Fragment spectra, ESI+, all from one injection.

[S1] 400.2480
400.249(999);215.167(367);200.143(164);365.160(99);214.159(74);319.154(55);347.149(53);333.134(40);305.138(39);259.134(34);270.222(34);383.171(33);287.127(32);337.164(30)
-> Tentative composition C24H34NO4+. Retention time: 5.8 min.
Peak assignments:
200.143 C14H18N+
214.159 C15H20N+
215.167 C15H21N+•
259.134 C16H19O3+
270.222 C19H28N+
287.127 C17H19O4+
400.249 C24H34NO4+ (precursor)

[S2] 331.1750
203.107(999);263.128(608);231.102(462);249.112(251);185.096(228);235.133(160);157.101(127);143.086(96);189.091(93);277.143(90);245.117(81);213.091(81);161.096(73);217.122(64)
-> Ion C16H27O7+, likely [M+H]+ of C16H26O7; structure open. Retention time: 5.8 min.
Peak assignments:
143.086 C11H11+
157.101 C12H13+
161.096 C11H13O+
185.096 C13H13O+
203.107 C13H15O2+
213.091 C14H13O2+
217.122 C14H17O2+
231.102 C14H15O3+
235.133 C14H19O3+ (loss of C2H8O4)
245.117 C15H17O3+ (loss of CH10O4)
249.112 C14H17O4+ (loss of C2H10O3)
263.128 C15H19O4+ (loss of CH8O3)
277.143 C16H21O4+ (loss of 3 H2O)

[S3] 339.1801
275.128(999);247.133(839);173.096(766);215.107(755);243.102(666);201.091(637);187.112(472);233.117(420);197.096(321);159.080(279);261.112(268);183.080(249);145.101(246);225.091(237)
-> Ion C18H27O6+, likely [M+H]+ of C18H26O6; structure open. Retention time: 5.8 min.
Peak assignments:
145.101 C11H13+
159.080 C11H11O+
173.096 C12H13O+
183.080 C13H11O+
187.112 C13H15O+
225.091 C15H13O2+
233.117 C14H17O3+
243.102 C15H15O3+ (loss of C3H12O3)
247.133 C15H19O3+ (loss of C3H8O3)
261.112 C15H17O4+ (loss of C3H10O2)
275.128 C16H19O4+ (loss of C2H8O2)

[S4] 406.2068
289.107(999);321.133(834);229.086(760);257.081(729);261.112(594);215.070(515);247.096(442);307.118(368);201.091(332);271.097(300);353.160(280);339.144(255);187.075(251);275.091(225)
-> Ion C18H32NO9+, likely [M+NH4]+ of C18H28O9; structure open. Retention time: 6.1 min.
Peak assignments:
187.075 C12H11O2+
201.091 C13H13O2+
215.070 C13H11O3+
261.112 C15H17O4+
275.091 C15H15O5+
289.107 C16H17O5+
307.118 C16H19O6+ (loss of C2H13NO3)
321.133 C17H21O6+ (loss of CH11NO3)
339.144 C17H23O7+ (loss of CH9NO2)
353.160 C18H25O7+ (loss of 2 H2O + NH3)

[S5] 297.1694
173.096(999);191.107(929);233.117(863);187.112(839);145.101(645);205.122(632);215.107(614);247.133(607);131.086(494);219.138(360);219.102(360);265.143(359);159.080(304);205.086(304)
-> Ion C16H25O5+, likely [M+H]+ of C16H24O5; structure open. Retention time: 6.1 min.
Peak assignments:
131.086 C10H11+
145.101 C11H13+
159.080 C11H11O+
187.112 C13H15O+
191.107 C12H15O2+
205.122 C13H17O2+ (loss of C3H8O3)
215.107 C14H15O2+ (loss of C2H10O3)
219.102 C13H15O3+ (loss of C3H10O2)
219.138 C14H19O2+ (loss of C2H6O3)
233.117 C14H17O3+ (loss of C2H8O2)
247.133 C15H19O3+ (loss of CH6O2)
265.143 C15H21O4+ (loss of CH4O)

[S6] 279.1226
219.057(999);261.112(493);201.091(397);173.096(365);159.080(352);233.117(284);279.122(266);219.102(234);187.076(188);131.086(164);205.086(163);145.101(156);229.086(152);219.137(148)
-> Ion formula C15H19O5+; adduct and structure open. Retention time: 6.1 min.
Peak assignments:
131.086 C10H11+
145.101 C11H13+
159.080 C11H11O+
173.096 C12H13O+
187.076 C12H11O2+ (loss of C3H8O3)
201.091 C13H13O2+ (loss of C2H6O3)
205.086 C12H13O3+ (loss of C3H6O2)
219.102 C13H15O3+ (loss of C2H4O2)
229.086 C14H13O3+ (loss of CH6O2)
233.117 C14H17O3+ (loss of CH2O2)
261.112 C15H17O4+ (loss of H2O)
279.122 C15H19O5+ (precursor)

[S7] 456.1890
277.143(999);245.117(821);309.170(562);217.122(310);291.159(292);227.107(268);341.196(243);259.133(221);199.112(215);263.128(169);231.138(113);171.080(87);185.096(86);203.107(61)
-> Ranked ion formulas (unconfirmed): C20H31N3O7P+, score 0.16. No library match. Retention time: 6.2 min.

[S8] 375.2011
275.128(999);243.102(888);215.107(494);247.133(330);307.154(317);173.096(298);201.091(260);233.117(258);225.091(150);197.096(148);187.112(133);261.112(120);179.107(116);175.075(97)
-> Ion C18H31O8+, likely [M+H]+ of C18H30O8; structure open. Retention time: 6.2 min.
Peak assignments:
173.096 C12H13O+
175.075 C11H11O2+
179.107 C11H15O2+
187.112 C13H15O+
197.096 C14H13O+
201.091 C13H13O2+
243.102 C15H15O3+
247.133 C15H19O3+
261.112 C15H17O4+
275.128 C16H19O4+
307.154 C17H23O5+ (loss of CH8O3)

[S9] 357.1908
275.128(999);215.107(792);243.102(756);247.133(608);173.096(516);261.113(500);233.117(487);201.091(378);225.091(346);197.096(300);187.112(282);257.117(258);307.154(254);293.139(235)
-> Ion C18H29O7+, likely [M+H]+ of C18H28O7; structure open. Retention time: 6.3 min.
Peak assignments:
173.096 C12H13O+
187.112 C13H15O+
225.091 C15H13O2+
243.102 C15H15O3+
247.133 C15H19O3+
257.117 C16H17O3+
261.113 C15H17O4+ (loss of C3H12O3)
275.128 C16H19O4+ (loss of C2H10O3)
293.139 C16H21O5+ (loss of C2H8O2)
307.154 C17H23O5+ (loss of CH6O2)

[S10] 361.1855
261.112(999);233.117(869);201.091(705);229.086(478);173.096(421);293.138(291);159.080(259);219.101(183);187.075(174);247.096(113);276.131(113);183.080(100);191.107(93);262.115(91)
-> Ion C17H29O8+, likely [M+H]+ of C17H28O8; structure open. Retention time: 6.4 min.
Peak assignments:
159.080 C11H11O+
173.096 C12H13O+
183.080 C13H11O+
187.075 C12H11O2+
191.107 C12H15O2+
229.086 C14H13O3+
233.117 C14H17O3+
247.096 C14H15O4+
261.112 C15H17O4+
293.138 C16H21O5+ (loss of CH8O3)

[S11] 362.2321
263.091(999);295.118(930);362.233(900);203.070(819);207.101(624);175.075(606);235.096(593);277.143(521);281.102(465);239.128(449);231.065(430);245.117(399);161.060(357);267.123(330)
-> Ion formula C21H32NO4+; adduct and structure open. This scan alone may not settle the call. Retention time: 6.4 min.
Peak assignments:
161.060 C10H9O2+
175.075 C11H11O2+
203.070 C12H11O3+
207.101 C12H15O3+
235.096 C13H15O4+
239.128 C13H19O4+
245.117 C15H17O3+
277.143 C16H21O4+ (loss of C5H11N)
362.233 C21H32NO4+ (precursor)

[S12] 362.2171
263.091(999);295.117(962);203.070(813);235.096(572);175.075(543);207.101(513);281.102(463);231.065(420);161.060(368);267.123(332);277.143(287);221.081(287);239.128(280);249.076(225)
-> Ion formula C17H32NO7+; adduct and structure open. This scan alone may not settle the call. Some main peaks are unassigned, so the spectrum may be mixed. Retention time: 6.4 min.

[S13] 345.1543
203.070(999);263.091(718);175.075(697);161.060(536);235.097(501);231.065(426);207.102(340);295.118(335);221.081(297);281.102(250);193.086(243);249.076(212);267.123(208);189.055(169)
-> Ion C16H25O8+, likely [M+H]+ of C16H24O8; structure open. Likely class: Carboxylic acids and derivatives. Retention time: 6.5 min.
Peak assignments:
161.060 C10H9O2+
175.075 C11H11O2+
189.055 C11H9O3+
193.086 C11H13O3+
207.102 C12H15O3+
231.065 C13H11O4+
235.097 C13H15O4+
249.076 C13H13O5+ (loss of C3H12O3)
263.091 C14H15O5+ (loss of C2H10O3)
267.123 C14H19O5+ (loss of C2H6O3)
281.102 C14H17O6+ (loss of C2H8O2)
295.118 C15H19O6+ (loss of CH6O2)

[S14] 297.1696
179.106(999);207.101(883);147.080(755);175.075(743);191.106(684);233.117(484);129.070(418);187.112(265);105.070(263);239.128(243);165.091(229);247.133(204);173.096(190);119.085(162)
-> Tentative composition C16H25O5+. Retention time: 6.5 min.
Peak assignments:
105.070 C8H9+
119.085 C9H11+
129.070 C10H9+
147.080 C10H11O+
165.091 C10H13O2+
179.106 C11H15O2+
187.112 C13H15O+
191.106 C12H15O2+
207.101 C12H15O3+ (loss of C4H10O2)
233.117 C14H17O3+ (loss of C2H8O2)
239.128 C13H19O4+ (loss of C3H6O)
247.133 C15H19O3+ (loss of CH6O2)

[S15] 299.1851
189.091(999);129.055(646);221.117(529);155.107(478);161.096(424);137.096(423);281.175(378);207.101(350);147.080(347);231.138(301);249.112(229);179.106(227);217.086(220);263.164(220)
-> Tentative composition C16H27O5+. Retention time: 6.6 min.
Peak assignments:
129.055 C6H9O3+
137.096 C9H13O+
147.080 C10H11O+
155.107 C9H15O2+
161.096 C11H13O+
179.106 C11H15O2+
221.117 C13H17O3+ (loss of C3H10O2)
231.138 C15H19O2+ (loss of CH8O3)
263.164 C16H23O3+ (loss of 2 H2O)
281.175 C16H25O4+ (loss of H2O)

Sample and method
Source given for the study: environmental samples
Instrument: Q Exactive
Method: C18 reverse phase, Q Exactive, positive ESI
Extract: solid phase extraction (PPL), methanol
Material: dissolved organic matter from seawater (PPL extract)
Data set: Lab ETNP 2017 and 2018
Accession: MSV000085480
